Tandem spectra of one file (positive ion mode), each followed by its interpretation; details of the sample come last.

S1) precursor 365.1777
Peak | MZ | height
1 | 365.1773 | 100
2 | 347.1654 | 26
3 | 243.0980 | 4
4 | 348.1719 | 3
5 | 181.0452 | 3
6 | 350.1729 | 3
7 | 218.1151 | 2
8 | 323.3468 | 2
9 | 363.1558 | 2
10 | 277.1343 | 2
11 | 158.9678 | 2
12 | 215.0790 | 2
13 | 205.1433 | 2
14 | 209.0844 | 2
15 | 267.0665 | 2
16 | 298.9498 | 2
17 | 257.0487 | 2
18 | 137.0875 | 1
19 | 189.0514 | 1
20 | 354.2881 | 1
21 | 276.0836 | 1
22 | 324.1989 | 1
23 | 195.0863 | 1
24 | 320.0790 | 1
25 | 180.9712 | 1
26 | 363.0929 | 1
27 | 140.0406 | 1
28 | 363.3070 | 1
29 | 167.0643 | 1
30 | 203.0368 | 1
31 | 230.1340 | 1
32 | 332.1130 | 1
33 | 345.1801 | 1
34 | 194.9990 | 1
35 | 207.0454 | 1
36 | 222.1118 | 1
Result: Ion formula probably C21H22FN4O+. Estimated probability 0.58. Observed at 2.2 min.
Ranked candidates for C21H21FN4O [M+H]+: Cc1ccc(C2C=C(c3ccc(F)cc3)Nc3nc(CCCO)nn32)cc1 0.38; none of these 0.62

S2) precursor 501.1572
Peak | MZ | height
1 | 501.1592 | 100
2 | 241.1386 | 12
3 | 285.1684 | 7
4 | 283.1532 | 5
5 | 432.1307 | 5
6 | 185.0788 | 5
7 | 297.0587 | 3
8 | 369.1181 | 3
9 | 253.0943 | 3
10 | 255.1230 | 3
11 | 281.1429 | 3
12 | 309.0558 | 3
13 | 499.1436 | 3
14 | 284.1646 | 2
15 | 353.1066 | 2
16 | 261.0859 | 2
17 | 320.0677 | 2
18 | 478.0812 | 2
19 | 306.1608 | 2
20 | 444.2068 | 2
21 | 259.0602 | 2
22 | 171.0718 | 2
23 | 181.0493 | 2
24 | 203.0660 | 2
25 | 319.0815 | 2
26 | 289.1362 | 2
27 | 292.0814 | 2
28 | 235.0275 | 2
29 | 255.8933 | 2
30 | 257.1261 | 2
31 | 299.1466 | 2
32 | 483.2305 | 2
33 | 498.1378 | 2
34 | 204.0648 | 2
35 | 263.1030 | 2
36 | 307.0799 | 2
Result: Tentatively Kelampayoside A, COc1cc(OC2OC(COC3OCC(O)(CO)C3O)C(O)C(O)C2O)cc(OC)c1OC or a related isomer (C20H30O13, [M+Na]+). A better scan would help confirm this. Estimated probability 0.54. Observed at 2.2 min.

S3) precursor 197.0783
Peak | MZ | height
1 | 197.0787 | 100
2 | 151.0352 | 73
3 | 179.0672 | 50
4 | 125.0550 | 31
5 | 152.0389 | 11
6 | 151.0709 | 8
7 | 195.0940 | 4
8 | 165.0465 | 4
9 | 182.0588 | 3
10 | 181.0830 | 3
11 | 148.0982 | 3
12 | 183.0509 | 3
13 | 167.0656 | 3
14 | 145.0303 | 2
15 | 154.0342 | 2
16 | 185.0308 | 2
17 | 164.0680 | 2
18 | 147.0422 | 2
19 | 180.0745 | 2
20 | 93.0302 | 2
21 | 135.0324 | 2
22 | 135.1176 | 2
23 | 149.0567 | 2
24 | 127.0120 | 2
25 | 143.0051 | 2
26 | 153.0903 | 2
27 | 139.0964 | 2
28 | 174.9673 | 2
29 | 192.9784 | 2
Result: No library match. Formula candidates: C8H14NaO4+ 0.09. Precursor loses H2O to 179.0672, CH2O2 to 151.0709, C2H6O to 151.0352. Observed at 2.3 min.

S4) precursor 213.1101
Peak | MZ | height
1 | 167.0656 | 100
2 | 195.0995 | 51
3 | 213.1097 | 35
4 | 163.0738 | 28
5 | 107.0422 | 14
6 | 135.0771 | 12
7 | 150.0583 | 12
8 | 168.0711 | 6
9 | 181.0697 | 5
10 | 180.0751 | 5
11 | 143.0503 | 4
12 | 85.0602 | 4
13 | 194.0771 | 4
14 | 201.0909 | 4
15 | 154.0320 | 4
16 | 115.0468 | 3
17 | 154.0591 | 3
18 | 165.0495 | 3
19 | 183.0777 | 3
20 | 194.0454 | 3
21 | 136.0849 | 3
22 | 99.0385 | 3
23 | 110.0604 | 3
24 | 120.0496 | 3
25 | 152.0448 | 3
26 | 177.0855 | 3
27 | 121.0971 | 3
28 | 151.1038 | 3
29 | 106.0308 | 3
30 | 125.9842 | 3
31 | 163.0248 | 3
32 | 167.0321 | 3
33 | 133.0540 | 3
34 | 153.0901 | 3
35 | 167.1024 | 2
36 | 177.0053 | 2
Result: Ion formula C11H17O4+; adduct and structure open. A better scan would help confirm this. Much of the strong signal is not assigned to this ion. Observed at 2.3 min.

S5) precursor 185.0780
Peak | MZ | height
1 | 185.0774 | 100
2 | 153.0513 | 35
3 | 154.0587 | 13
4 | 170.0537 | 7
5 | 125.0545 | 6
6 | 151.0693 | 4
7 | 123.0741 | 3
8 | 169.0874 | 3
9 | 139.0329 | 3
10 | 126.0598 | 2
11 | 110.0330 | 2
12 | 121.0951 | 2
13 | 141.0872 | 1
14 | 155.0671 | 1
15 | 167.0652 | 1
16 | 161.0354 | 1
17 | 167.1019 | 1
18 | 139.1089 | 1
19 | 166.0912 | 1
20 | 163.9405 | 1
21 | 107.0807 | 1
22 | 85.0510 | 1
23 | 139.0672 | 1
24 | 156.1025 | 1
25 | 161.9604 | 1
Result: Ion formula probably C7H14NaO4+. A better scan would help confirm this. Estimated probability 0.71. Observed at 2.3 min.

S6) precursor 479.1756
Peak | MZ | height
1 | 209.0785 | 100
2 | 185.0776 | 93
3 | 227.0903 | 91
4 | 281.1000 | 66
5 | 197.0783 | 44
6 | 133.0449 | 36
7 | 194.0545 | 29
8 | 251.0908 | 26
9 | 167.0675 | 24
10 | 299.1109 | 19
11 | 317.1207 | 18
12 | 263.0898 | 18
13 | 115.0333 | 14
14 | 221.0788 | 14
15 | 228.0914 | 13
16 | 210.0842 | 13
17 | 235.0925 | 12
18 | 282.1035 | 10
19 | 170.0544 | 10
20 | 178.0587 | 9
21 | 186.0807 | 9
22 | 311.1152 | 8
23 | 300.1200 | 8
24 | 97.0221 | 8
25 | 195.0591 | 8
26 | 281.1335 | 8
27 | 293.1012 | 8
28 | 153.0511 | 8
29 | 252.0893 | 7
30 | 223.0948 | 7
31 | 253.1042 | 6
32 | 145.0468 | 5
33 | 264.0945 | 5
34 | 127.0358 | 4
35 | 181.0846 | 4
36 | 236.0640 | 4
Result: [M+H]+ of C20H30O13; probably Kelampayoside A, COc1cc(OC2OC(COC3OCC(O)(CO)C3O)C(O)C(O)C2O)cc(OC)c1OC or a near isomer. Likely class: Organooxygen compounds. Estimated probability 0.89. Observed at 2.3 min.
Ranked candidates for C20H30O13 [M+H]+: Kelampayoside A, COc1cc(OC2OC(COC3OCC(O)(CO)C3O)C(O)C(O)C2O)cc(OC)c1OC 0.24; COc1cc(OC2OC(COC3OCC(O)C(O)C3O)C(O)C(O)C2O)cc(OC)c1OC 0.03; none of these 0.73

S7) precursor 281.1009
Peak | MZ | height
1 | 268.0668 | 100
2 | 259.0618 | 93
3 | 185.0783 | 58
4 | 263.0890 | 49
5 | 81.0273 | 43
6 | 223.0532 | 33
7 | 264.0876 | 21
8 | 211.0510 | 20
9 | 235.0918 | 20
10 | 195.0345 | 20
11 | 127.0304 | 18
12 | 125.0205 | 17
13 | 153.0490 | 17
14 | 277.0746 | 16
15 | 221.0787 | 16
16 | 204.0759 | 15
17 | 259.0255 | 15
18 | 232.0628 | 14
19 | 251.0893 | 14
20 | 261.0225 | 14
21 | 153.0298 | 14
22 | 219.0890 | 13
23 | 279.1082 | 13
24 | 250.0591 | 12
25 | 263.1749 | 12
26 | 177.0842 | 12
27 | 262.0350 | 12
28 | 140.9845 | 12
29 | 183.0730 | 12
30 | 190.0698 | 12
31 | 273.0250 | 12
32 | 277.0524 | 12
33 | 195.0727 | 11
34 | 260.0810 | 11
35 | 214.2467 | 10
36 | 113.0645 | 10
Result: Ion formula C14H17O6+; adduct and structure open. May be an in-source fragment. Much of the strong signal is not assigned to this ion. Observed at 2.3 min.

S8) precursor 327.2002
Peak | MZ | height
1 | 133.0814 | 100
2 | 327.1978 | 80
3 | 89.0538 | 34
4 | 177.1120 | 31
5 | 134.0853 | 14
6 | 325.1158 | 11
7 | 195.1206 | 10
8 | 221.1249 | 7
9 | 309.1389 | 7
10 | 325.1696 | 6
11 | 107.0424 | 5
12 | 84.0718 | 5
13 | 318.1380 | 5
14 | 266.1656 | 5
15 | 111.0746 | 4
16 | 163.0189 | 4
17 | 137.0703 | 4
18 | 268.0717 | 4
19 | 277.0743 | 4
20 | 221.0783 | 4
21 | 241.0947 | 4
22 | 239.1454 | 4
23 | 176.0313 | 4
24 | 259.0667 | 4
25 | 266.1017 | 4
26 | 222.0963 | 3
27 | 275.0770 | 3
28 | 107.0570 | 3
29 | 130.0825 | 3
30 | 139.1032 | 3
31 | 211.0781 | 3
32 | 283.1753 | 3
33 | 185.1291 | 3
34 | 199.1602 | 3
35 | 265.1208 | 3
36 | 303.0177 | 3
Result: Ion formula probably C14H31O8+. Much of the strong signal is not assigned to this ion. Observed at 2.3 min.

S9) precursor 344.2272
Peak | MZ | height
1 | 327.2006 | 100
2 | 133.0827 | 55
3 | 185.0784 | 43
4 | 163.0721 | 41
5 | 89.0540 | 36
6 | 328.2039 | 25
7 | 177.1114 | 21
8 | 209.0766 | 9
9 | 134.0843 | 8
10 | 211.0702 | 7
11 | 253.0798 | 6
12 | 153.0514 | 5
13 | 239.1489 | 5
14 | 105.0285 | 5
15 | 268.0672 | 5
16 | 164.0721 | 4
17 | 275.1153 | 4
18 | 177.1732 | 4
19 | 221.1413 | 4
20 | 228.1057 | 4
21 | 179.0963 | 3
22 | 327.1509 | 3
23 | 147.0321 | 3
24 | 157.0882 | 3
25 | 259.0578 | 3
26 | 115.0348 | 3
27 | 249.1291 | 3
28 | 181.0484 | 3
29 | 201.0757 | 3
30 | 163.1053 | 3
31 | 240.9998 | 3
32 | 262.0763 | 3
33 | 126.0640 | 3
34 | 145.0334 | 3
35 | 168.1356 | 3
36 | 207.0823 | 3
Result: Tentatively heptaethylene glycol, OCCOCCOCCOCCOCCOCCOCCO or a related isomer (C14H30O8, [M+NH4]+). This ion alone may not settle the call. Estimated probability 0.51. Observed at 2.3 min.

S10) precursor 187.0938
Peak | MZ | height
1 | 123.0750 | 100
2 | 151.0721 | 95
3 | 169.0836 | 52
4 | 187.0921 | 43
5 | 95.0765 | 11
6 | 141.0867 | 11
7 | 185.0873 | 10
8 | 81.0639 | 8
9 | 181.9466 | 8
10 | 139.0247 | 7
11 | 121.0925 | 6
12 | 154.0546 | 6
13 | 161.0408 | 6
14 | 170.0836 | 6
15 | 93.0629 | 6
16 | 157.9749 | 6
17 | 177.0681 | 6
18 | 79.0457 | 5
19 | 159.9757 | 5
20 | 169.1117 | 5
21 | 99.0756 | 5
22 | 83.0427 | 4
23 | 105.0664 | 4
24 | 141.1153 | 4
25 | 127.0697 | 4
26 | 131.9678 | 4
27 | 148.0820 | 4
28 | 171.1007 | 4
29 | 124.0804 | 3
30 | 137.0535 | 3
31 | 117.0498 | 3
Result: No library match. No confident formula. Precursor loses H2O to 169.0836, 2 H2O to 151.0721, CH2O2 to 141.0867. Observed at 2.3 min.

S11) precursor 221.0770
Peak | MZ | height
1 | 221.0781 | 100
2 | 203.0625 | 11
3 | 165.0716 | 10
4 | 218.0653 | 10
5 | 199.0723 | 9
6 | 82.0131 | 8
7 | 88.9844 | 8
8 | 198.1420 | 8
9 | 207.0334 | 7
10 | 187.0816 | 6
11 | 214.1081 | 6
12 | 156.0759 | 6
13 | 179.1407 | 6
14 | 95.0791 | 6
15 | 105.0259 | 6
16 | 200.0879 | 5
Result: Ion formula C10H14NaO4+; adduct and structure open. This ion alone may not settle the call. Observed at 2.3 min.

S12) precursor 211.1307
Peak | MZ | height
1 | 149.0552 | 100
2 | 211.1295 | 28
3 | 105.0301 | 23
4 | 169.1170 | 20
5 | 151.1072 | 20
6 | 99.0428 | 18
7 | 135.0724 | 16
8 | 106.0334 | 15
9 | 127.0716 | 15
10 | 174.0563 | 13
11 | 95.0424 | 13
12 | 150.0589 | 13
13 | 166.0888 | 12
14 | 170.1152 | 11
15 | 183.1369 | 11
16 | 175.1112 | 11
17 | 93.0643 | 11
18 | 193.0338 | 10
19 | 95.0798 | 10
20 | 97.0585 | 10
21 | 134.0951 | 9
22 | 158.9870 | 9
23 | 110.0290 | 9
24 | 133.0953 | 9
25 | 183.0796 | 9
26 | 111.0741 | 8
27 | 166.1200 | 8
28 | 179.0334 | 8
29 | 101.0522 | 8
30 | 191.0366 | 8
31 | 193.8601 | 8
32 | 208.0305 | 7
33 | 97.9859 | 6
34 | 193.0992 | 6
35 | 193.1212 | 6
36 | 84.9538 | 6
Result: Ion formula C12H19O3+; adduct and structure open. A better scan would help confirm this. Much of the strong signal is not assigned to this ion. Observed at 2.3 min.

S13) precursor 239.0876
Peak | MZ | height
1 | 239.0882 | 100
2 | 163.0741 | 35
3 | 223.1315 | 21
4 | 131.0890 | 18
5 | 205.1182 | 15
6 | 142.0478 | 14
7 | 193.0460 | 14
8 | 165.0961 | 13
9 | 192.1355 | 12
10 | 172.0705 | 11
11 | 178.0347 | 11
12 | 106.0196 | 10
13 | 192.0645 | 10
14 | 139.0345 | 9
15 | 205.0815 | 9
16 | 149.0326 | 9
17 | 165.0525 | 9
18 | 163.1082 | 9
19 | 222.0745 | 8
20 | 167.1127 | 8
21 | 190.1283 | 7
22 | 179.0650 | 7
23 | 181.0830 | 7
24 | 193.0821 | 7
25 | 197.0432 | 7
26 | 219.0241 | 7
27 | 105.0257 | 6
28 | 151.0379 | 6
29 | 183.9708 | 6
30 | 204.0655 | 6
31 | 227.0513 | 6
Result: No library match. No confident formula. Precursor loses CH2O2 to 193.0821, C2H6O to 193.0460, C2H4O2 to 179.0650. Observed at 2.3 min.

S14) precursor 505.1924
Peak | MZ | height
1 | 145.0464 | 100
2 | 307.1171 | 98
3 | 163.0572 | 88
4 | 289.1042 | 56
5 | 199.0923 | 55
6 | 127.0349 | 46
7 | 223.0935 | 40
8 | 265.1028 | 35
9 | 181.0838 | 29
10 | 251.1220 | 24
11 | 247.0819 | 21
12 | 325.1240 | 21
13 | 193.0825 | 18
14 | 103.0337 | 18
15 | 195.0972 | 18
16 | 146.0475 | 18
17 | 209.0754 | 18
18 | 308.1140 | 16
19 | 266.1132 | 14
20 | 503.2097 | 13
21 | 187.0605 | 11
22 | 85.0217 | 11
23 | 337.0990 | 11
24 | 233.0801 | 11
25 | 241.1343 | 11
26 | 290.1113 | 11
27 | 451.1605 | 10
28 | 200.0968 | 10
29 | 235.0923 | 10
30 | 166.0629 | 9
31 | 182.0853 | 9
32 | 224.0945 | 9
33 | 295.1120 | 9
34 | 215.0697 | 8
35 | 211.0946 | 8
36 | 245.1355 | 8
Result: Ion formula probably C22H33O13+. A better scan would help confirm this. Much of the strong signal is not assigned to this ion. Observed at 2.3 min.

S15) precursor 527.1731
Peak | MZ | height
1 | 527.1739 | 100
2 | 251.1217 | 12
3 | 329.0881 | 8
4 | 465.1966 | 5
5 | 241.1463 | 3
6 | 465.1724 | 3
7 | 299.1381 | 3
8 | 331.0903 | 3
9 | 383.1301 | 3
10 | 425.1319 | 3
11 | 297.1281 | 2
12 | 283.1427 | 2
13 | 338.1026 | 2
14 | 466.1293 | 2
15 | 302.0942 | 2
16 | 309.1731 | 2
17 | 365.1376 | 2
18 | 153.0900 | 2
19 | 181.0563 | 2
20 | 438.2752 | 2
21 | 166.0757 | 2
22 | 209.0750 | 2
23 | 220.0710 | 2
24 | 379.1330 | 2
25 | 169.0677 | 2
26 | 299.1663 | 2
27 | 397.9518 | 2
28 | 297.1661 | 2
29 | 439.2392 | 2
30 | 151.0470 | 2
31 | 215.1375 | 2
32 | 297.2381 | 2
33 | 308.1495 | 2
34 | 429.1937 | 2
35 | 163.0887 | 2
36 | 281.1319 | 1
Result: Ion formula probably C22H32NaO13+. This ion alone may not settle the call. Estimated probability 0.79. Observed at 2.4 min.

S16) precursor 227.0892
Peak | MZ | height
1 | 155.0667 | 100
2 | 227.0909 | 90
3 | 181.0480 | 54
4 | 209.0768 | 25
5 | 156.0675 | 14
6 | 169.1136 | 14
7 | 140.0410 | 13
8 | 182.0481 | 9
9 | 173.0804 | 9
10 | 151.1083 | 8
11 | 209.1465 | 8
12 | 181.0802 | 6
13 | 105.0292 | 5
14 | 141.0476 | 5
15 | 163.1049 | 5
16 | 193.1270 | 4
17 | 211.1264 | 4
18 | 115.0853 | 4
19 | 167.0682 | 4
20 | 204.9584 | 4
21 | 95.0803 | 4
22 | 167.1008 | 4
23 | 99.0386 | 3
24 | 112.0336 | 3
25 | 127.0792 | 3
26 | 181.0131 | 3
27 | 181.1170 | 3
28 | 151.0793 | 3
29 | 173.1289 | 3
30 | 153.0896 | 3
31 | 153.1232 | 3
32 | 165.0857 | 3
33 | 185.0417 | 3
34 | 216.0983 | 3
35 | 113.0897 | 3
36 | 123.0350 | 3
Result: C11H15O5+; most likely C11H14O5 as [M+H]+. No structure assigned. Observed at 2.4 min.

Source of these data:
Organism: Homo sapiens
MS platform: maXis
Sample: clinical group: healthy; material: skin
Study: DrugMetabolism
Keywords: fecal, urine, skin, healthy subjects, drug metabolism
